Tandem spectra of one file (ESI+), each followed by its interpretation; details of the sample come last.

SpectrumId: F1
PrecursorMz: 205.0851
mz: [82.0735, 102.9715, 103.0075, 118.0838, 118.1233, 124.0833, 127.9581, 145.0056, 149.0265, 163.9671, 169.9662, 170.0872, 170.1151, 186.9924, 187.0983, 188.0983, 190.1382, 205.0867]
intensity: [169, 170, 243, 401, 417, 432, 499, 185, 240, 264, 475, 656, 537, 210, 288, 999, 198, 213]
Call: Ion formula probably C12H13O3+. This spectrum alone may not be enough to confirm it. Much of the strong signal is not assigned to this ion. Eluted at 140 s.

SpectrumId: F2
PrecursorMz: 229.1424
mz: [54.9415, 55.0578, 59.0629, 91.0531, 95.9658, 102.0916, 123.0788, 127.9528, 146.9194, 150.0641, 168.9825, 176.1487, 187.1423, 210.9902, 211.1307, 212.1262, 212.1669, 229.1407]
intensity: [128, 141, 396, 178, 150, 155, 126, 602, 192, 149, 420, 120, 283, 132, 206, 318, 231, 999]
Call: Ion formula probably C12H21O4+. This spectrum alone may not be enough to confirm it. Eluted at 141 s.

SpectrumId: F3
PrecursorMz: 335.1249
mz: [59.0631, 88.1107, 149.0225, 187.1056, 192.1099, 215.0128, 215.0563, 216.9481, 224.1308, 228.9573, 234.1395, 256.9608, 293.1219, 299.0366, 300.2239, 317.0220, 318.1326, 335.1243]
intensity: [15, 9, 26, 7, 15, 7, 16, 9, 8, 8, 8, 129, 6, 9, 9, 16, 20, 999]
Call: The ion is C19H20NaO4+. This ion alone may not settle the call. Eluted at 142 s.

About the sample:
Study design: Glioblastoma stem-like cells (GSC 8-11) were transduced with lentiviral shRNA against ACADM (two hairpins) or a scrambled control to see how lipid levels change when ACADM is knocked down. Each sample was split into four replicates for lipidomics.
This injection: run type: standard; material: standard lipid mix
Project: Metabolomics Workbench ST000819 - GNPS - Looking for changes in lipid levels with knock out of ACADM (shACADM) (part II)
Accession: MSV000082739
